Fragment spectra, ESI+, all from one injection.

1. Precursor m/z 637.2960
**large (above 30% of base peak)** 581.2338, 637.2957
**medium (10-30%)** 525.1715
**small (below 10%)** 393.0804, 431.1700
Precursor loses C4H8 to 581.2338. Tentative formulas, best first: C31H45N2O12+ (91% of fragment height). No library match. It comes off at 39.1 min.

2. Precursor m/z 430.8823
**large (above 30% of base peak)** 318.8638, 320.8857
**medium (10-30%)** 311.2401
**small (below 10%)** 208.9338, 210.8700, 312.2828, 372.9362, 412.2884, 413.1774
Reads as inorganic or metal-containing ion. It comes off at 39.2 min.

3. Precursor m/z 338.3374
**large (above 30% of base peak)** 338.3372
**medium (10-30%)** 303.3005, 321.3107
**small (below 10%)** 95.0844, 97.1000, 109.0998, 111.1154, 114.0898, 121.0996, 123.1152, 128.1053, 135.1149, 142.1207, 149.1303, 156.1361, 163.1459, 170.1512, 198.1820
Precursor loses NH3 to 321.3107, H2O + NH3 to 303.3005. No formula scored well. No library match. It comes off at 39.3 min.

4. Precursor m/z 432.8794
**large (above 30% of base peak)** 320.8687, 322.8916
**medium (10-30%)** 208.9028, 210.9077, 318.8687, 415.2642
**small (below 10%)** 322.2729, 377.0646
Reads as inorganic or metal-containing ion. A better scan would help confirm this. It comes off at 39.6 min.

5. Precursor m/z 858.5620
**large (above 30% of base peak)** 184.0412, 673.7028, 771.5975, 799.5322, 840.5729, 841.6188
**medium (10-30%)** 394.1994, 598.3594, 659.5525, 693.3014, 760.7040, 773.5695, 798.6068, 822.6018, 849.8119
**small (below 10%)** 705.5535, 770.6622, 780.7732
Best ion formula, uncertain: C44H81N3O11P+. This ion alone may not settle the call. It comes off at 39.9 min.

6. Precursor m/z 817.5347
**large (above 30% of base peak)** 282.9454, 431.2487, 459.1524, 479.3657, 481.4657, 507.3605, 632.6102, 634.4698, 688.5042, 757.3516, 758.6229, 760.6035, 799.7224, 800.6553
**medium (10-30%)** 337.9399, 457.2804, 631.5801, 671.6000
Best ion formula, uncertain: C42H78N2O11P+. A better scan would help confirm this. It comes off at 39.9 min.

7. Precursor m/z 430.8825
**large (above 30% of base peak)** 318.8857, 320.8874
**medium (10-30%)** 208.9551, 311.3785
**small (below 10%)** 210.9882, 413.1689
Reads as inorganic or metal-containing ion. It comes off at 40.3 min.

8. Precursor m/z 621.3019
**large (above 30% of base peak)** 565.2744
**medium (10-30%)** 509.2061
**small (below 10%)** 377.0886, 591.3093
Tentative formulas, best first: C31H45N2O11+ (87% of fragment height). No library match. It comes off at 40.3 min.

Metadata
Organism or sample type: Homo sapiens
Acquired on: LTQ Orbitrap Velos
Method: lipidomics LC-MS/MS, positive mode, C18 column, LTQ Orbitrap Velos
Treatment: pandemic H1N1 influenza virus (Cal04)
Extract: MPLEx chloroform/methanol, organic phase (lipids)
Strain: Calu-3
Time: 48 h
Material: cultured lung cells, lipid extract
Title: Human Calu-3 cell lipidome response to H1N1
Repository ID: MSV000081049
